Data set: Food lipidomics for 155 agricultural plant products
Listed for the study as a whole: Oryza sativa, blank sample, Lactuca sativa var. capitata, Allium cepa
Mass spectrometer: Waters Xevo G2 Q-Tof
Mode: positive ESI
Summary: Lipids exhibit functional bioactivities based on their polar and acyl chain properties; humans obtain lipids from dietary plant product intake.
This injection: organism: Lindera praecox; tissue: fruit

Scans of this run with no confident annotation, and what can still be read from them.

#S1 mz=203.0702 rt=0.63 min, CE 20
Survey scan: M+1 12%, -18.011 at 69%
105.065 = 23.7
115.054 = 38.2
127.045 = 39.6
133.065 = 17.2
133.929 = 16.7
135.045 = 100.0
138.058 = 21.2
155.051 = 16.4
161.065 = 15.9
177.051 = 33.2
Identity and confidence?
Best ion formula, uncertain: C12H11O3+. May be an in-source fragment. Much of the strong signal is not assigned to this ion.

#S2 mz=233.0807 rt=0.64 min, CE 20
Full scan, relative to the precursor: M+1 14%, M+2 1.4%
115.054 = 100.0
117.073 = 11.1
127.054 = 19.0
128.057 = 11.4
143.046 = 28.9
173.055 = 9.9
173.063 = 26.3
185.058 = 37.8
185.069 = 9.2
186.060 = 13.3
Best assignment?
The ion is C13H13O4+. This scan alone may not settle the call.
Chance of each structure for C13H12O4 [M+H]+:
- methyl (2E,4E)-5-(1,3-benzodioxol-5-yl)penta-2,4-dienoate, COC(=O)C=CC=Cc1ccc2c(c1)OCO2 0.05
- O=C1CC2Cc3cc4c(cc3CC2O1)OCO4 0.04
- 5-(1,3-benzodioxol-5-yl)-3-methylpenta-2,4-dienoic acid, CC(C=Cc1ccc2c(c1)OCO2)=CC(=O)O 0.03
- none of these 0.88

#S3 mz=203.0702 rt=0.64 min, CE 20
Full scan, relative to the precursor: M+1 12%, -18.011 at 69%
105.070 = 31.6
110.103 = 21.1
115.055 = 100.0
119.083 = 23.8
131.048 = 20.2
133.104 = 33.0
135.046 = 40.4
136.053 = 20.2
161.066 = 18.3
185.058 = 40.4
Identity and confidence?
Best ion formula, uncertain: C12H11O3+. May be an in-source fragment.

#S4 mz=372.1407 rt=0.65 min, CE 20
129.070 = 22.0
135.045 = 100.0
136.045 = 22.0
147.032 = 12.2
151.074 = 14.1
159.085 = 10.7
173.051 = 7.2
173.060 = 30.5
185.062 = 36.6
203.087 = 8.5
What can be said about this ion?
[M+NH4]+ of C20H18O6; a weak lead is Sesamin, c1cc2c(cc1C1OCC3C(c4ccc5c(c4)OCO5)OCC13)OCO2 or something close to it.
Chance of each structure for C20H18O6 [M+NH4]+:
- Sesamin, c1cc2c(cc1C1OCC3C(c4ccc5c(c4)OCO5)OCC13)OCO2 0.43
- c1cc2c(c(C3OCC4C(c5ccc6c(c5)OCO6)OCC34)c1)OCO2 0.04
- none of these 0.53

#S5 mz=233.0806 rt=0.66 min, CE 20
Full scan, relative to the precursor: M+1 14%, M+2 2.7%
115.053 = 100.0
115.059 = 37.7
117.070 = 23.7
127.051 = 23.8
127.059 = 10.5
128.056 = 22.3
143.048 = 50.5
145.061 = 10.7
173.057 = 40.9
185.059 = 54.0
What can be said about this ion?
The ion is C13H13O4+. This scan alone may not settle the call.
Chance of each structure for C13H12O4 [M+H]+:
- methyl (2E,4E)-5-(1,3-benzodioxol-5-yl)penta-2,4-dienoate, COC(=O)C=CC=Cc1ccc2c(c1)OCO2 0.05
- O=C1CC2Cc3cc4c(cc3CC2O1)OCO4 0.04
- 5-(1,3-benzodioxol-5-yl)-3-methylpenta-2,4-dienoic acid, CC(C=Cc1ccc2c(c1)OCO2)=CC(=O)O 0.03
- none of these 0.88

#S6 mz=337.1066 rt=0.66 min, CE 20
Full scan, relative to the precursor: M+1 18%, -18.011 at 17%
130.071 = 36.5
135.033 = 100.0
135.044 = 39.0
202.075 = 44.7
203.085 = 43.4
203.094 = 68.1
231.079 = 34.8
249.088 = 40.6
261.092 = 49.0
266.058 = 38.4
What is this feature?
Best ion formula, uncertain: C20H17O5+. Much of the strong signal is not assigned to this ion.

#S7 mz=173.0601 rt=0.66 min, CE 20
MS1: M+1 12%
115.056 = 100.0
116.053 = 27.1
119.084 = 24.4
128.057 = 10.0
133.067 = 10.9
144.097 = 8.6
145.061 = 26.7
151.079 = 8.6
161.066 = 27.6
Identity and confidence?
Best ion formula, uncertain: C11H9O2+. This scan alone may not settle the call. Much of the strong signal is not assigned to this ion.

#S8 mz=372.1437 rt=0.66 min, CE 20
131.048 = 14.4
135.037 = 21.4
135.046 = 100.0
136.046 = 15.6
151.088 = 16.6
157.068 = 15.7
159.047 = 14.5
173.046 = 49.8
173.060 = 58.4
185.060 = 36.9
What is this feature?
The ion is C20H22NO6+. Much of the strong signal is not assigned to this ion.

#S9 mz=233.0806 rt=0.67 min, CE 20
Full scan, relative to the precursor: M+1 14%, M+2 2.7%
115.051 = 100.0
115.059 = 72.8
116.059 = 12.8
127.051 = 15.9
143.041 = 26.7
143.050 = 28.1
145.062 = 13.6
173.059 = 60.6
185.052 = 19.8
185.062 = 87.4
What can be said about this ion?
The ion is C13H13O4+. This scan alone may not settle the call. Much of the strong signal is not assigned to this ion.

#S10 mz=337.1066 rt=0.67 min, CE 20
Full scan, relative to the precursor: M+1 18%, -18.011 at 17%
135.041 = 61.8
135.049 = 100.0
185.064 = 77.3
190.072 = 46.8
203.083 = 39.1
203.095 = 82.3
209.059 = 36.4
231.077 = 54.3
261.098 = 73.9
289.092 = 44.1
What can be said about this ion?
The ion is C20H17O5+. This scan alone may not settle the call. Much of the strong signal is not assigned to this ion.

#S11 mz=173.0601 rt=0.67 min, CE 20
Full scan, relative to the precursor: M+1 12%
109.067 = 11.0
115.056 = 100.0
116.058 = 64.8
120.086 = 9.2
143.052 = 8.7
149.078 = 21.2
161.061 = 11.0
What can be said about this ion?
Best ion formula, uncertain: C11H9O2+. This scan alone may not settle the call.

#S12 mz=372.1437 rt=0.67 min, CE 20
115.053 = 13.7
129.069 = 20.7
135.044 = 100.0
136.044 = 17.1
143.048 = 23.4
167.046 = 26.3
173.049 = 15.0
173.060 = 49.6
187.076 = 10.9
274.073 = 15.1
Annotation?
Tentatively Sesamin, c1cc2c(cc1C1OCC3C(c4ccc5c(c4)OCO5)OCC13)OCO2 (C20H18O6, [M+NH4]+).
Chance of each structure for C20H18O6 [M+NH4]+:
- Sesamin, c1cc2c(cc1C1OCC3C(c4ccc5c(c4)OCO5)OCC13)OCO2 0.58
- c1cc2c(c(C3OCC4C(c5ccc6c(c5)OCO6)OCC34)c1)OCO2 0.06
- none of these 0.36

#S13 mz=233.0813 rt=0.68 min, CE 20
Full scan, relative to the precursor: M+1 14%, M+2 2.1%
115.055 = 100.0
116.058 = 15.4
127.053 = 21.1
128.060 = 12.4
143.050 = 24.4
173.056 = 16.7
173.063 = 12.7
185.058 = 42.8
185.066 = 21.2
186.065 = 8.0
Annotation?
The ion is C13H13O4+. This scan alone may not settle the call.

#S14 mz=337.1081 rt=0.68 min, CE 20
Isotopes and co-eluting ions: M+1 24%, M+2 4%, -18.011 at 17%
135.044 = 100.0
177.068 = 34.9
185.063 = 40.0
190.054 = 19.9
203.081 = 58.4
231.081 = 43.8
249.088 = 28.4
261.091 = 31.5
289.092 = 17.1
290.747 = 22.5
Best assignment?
Best ion formula, uncertain: C20H17O5+. Much of the strong signal is not assigned to this ion.

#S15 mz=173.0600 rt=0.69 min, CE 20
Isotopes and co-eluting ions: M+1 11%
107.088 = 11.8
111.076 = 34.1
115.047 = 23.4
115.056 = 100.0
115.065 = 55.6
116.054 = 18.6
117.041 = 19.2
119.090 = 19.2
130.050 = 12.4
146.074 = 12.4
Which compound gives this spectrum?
Best ion formula, uncertain: C11H9O2+. This scan alone may not settle the call. Much of the strong signal is not assigned to this ion.

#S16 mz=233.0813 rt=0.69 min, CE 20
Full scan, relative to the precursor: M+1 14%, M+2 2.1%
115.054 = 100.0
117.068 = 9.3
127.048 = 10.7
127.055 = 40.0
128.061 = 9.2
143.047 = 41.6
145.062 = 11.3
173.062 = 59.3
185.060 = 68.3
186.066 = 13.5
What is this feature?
Ion C13H13O4+, likely [M+H]+ of C13H12O4; structure open. This scan alone may not settle the call.
Chance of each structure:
- Samin, OC1OCC2C(c3ccc4c(c3)OCO4)OCC12 as [M+H-H2O]+ 0.07
- O=C1CC(C=Cc2ccc3c(c2)OCO3)CO1 as [M+H]+ (in silico) 0.04
- 5-(1,3-benzodioxol-5-yl)-3-methylpenta-2,4-dienoic acid, CC(C=Cc1ccc2c(c1)OCO2)=CC(=O)O as [M+H]+ 0.04
- none of these 0.85

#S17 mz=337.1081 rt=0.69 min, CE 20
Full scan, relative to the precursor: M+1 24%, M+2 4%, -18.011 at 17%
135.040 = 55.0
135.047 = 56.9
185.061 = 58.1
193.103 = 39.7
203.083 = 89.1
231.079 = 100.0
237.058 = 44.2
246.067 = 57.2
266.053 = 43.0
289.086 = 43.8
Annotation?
Best ion formula, uncertain: C20H17O5+. Much of the strong signal is not assigned to this ion.

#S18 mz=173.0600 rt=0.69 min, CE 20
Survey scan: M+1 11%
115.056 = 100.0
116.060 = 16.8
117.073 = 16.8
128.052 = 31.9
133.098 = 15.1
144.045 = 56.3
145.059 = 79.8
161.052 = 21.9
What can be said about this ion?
Best ion formula, uncertain: C11H9O2+. This scan alone may not settle the call. Much of the strong signal is not assigned to this ion.

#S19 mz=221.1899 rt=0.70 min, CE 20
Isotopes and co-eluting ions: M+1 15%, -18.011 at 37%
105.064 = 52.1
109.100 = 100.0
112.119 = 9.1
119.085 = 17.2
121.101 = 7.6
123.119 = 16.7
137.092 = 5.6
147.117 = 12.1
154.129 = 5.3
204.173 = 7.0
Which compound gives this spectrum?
The ion is C15H25O+. This scan alone may not settle the call.
Chance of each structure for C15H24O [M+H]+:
- b-Caryophyllene oxide, C=C1CCC2OC2(C)CCC2C1CC2(C)C 0.06
- Nootkatol, C=C(C)C1CCC2=CC(O)CC(C)C2(C)C1 0.05
- none of these 0.89

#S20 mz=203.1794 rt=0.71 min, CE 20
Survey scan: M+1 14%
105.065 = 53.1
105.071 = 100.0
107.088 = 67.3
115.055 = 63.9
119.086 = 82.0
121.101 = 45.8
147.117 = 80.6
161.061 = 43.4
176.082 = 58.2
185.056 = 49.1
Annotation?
Best ion formula, uncertain: C15H23+. Much of the strong signal is not assigned to this ion.

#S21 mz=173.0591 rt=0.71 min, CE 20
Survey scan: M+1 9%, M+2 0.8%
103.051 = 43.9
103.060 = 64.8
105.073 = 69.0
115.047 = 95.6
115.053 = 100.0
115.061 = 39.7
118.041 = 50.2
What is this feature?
Best ion formula, uncertain: C11H9O2+. Much of the strong signal is not assigned to this ion.

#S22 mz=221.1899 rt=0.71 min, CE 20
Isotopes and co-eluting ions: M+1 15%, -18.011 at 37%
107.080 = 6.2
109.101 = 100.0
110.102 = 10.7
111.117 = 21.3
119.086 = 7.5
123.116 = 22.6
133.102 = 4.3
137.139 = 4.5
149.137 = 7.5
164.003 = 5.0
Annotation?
The ion is C15H25O+. This scan alone may not settle the call.
Chance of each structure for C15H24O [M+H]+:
- b-Caryophyllene oxide, C=C1CCC2OC2(C)CCC2C1CC2(C)C 0.06
- Nootkatol, C=C(C)C1CCC2=CC(O)CC(C)C2(C)C1 0.05
- none of these 0.89

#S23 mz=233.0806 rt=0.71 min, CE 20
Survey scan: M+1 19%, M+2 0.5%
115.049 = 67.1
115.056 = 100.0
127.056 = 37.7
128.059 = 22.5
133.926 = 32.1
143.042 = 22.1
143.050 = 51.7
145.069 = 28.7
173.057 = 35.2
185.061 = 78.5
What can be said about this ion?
Best ion formula, uncertain: C13H13O4+. Much of the strong signal is not assigned to this ion.

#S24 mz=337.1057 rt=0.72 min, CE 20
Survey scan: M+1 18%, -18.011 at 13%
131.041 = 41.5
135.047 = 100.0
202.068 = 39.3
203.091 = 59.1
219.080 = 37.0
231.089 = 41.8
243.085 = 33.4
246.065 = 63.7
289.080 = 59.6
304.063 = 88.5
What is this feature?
The ion is C20H17O5+. This scan alone may not settle the call. Much of the strong signal is not assigned to this ion.

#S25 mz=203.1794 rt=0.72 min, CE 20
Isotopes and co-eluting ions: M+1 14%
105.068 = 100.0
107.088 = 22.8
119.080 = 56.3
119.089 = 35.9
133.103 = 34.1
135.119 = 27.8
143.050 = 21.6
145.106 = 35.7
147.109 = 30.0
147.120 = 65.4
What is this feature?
Best ion formula, uncertain: C15H23+. Much of the strong signal is not assigned to this ion.

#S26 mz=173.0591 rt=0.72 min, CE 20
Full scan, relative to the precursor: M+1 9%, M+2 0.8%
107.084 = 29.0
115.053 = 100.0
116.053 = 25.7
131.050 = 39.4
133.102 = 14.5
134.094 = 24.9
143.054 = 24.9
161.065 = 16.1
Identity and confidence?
Best ion formula, uncertain: C11H9O2+.

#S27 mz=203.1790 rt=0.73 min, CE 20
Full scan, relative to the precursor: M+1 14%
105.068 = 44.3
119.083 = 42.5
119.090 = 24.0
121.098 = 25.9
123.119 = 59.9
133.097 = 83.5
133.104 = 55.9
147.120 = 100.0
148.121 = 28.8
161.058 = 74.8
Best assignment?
Best ion formula, uncertain: C15H23+. Much of the strong signal is not assigned to this ion.

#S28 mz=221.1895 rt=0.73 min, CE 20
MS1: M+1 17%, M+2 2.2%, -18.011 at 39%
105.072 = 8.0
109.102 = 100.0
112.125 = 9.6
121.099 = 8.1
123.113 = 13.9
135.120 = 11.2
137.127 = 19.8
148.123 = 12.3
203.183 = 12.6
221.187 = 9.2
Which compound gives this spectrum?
The ion is C15H25O+. This scan alone may not settle the call.
Chance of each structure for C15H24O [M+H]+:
- b-Caryophyllene oxide, C=C1CCC2OC2(C)CCC2C1CC2(C)C 0.06
- Nootkatol, C=C(C)C1CCC2=CC(O)CC(C)C2(C)C1 0.05
- none of these 0.89

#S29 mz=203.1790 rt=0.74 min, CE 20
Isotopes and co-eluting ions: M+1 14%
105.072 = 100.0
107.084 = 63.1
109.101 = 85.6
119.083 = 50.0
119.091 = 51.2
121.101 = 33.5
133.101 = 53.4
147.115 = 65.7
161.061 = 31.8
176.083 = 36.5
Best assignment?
The ion is C15H23+. Much of the strong signal is not assigned to this ion.

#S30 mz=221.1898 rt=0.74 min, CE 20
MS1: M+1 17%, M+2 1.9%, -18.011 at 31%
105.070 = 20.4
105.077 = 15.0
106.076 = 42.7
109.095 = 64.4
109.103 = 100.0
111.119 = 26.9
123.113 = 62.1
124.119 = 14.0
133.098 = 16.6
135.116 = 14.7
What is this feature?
Best ion formula, uncertain: C15H25O+. Much of the strong signal is not assigned to this ion.

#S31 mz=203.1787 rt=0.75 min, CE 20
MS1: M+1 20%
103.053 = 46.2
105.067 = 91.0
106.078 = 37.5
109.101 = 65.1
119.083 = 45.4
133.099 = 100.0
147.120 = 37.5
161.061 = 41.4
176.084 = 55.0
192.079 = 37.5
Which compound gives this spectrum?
Best ion formula, uncertain: C15H23+. Much of the strong signal is not assigned to this ion.

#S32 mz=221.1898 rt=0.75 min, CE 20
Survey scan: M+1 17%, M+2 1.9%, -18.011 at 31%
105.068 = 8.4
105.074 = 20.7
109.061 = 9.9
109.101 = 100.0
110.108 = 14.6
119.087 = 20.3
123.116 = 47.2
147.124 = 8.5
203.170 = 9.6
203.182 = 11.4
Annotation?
Ion C15H25O+, likely [M+H]+ of C15H24O; structure open.
Chance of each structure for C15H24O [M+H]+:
- b-Caryophyllene oxide, C=C1CCC2OC2(C)CCC2C1CC2(C)C 0.13
- 5-methyl-2-(2,2,3-trimethylcyclopent-3-en-1-yl)hex-4-enal, CC(C)=CCC(C=O)C1CC=C(C)C1(C)C 0.05
- CC1=CCC2C(C)(C)CCCC2(C)C1C=O 0.03
- none of these 0.79

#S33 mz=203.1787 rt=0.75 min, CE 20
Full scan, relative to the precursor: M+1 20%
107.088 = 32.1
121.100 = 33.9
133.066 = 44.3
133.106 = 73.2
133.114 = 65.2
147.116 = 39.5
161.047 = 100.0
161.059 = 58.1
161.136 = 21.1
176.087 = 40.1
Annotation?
The ion is C15H23+. This scan alone may not settle the call. Much of the strong signal is not assigned to this ion.

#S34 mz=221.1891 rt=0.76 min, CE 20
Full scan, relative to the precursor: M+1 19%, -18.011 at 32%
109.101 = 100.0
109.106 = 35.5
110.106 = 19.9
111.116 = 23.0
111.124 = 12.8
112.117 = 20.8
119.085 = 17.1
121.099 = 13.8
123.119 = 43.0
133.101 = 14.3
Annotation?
The ion is C15H25O+. Much of the strong signal is not assigned to this ion.
